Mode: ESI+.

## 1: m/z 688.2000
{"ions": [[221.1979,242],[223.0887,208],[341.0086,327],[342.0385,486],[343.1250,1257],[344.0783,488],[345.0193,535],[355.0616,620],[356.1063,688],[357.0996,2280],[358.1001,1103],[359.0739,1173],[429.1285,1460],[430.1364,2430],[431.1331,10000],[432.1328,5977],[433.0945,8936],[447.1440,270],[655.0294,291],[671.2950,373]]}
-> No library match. Tentative formulas, best first: C36H34NO13+ (91% of fragment height). tR 1307 s.

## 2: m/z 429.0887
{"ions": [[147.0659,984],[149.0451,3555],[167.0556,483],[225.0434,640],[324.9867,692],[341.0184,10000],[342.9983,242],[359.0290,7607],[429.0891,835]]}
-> Likely siloxane background ion. tR 1308 s.

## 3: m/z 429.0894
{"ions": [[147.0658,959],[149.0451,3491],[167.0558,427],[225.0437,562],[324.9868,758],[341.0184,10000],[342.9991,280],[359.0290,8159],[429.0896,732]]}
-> Likely siloxane background ion. tR 1317 s.

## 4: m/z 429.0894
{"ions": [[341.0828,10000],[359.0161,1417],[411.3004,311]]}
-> Likely siloxane background ion. This scan alone may not settle the call. tR 1317 s.

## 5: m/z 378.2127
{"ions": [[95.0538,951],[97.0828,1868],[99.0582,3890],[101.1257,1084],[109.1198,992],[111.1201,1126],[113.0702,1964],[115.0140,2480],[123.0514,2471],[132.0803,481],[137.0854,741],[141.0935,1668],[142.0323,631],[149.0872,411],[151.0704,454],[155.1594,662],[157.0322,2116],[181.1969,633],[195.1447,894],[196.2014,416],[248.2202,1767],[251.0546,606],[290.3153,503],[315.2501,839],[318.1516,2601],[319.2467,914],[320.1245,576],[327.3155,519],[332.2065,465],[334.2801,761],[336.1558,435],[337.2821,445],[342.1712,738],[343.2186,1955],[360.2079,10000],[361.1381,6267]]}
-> Ion formula probably C17H32NO8+. This scan alone may not settle the call. tR 1321 s.

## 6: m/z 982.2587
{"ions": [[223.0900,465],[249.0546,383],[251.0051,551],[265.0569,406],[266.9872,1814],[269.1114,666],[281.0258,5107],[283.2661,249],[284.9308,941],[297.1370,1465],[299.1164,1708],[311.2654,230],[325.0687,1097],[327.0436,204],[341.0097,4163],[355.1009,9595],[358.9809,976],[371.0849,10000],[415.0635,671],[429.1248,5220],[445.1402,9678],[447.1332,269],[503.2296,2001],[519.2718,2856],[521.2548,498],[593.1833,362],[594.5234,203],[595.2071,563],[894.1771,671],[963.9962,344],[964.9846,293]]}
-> Likely siloxane background ion. This scan alone may not settle the call. tR 1323 s.

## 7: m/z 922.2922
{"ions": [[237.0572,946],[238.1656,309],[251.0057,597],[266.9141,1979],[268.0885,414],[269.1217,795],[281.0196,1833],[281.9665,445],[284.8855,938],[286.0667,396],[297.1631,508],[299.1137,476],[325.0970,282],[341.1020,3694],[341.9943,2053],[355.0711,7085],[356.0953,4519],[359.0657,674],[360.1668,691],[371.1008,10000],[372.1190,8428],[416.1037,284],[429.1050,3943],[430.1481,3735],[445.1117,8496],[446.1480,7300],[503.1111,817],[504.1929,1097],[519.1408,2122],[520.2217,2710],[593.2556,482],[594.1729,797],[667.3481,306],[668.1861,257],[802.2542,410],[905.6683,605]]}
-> Likely siloxane background ion. This scan alone may not settle the call. tR 1344 s.

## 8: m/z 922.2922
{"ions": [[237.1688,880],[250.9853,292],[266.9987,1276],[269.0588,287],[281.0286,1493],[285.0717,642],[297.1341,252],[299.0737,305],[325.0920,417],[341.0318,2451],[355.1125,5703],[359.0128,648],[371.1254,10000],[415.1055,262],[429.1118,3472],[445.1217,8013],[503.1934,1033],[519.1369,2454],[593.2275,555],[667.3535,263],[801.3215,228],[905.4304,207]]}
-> Likely siloxane background ion. This scan alone may not settle the call. tR 1344 s.

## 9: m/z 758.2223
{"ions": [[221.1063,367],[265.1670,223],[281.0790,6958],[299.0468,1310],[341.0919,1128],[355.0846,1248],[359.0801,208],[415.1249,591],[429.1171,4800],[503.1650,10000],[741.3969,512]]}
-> Likely siloxane background ion. This scan alone may not settle the call. tR 1377 s.

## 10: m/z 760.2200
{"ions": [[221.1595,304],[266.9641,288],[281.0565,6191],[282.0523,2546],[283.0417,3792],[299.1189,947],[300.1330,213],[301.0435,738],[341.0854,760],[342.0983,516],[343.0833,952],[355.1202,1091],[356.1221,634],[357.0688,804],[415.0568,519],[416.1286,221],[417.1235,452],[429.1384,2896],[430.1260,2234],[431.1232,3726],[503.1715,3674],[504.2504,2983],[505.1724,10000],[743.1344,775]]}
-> Likely siloxane background ion. This scan alone may not settle the call. tR 1378 s.

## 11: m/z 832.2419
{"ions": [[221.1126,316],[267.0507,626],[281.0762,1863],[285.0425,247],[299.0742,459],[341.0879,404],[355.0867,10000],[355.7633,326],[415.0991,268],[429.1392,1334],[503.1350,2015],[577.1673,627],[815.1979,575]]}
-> Likely siloxane background ion. This scan alone may not settle the call. tR 1414 s.

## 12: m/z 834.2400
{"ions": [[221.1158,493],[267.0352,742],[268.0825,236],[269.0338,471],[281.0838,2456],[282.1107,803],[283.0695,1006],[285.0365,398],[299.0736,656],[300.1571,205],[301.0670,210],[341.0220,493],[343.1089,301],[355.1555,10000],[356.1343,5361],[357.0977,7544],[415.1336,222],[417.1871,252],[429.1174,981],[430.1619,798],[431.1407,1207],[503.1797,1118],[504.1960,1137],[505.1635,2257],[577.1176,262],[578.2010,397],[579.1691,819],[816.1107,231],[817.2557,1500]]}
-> Likely siloxane background ion. This scan alone may not settle the call. tR 1414 s.

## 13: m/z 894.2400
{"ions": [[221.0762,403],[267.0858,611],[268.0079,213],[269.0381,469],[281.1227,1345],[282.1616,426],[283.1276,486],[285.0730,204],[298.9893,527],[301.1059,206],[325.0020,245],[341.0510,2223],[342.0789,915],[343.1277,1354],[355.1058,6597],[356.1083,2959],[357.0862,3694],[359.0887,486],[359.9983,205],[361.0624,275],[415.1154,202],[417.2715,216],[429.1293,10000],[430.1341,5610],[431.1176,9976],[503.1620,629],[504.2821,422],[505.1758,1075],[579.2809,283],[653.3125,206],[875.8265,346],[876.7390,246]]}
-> Likely siloxane background ion. This scan alone may not settle the call. tR 1437 s.

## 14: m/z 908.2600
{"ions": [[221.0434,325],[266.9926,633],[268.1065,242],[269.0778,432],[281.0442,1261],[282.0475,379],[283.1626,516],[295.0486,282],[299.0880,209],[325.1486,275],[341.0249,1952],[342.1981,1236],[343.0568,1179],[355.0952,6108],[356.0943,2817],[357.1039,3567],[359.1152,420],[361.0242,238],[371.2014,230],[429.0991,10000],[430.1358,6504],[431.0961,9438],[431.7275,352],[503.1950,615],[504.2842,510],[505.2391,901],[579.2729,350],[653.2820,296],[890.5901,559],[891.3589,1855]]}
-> Likely siloxane background ion. This scan alone may not settle the call. tR 1451 s.

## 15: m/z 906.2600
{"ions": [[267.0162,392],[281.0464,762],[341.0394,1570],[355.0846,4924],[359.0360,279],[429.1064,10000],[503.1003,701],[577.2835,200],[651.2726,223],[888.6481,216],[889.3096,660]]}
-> Likely siloxane background ion. This scan alone may not settle the call. tR 1459 s.

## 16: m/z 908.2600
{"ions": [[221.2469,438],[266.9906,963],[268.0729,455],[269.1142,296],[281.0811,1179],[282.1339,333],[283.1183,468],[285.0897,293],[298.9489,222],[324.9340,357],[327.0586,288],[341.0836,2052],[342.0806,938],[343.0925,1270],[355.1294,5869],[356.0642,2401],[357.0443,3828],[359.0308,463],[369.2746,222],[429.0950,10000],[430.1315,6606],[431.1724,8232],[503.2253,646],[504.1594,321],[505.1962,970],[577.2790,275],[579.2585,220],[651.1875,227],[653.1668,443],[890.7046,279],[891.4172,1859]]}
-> Likely siloxane background ion. This scan alone may not settle the call. tR 1460 s.

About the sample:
Mass spectrometer: LTQ Velos ETD
Run type: blank
Method: LC-MS/MS lipidomics positive mode
Study: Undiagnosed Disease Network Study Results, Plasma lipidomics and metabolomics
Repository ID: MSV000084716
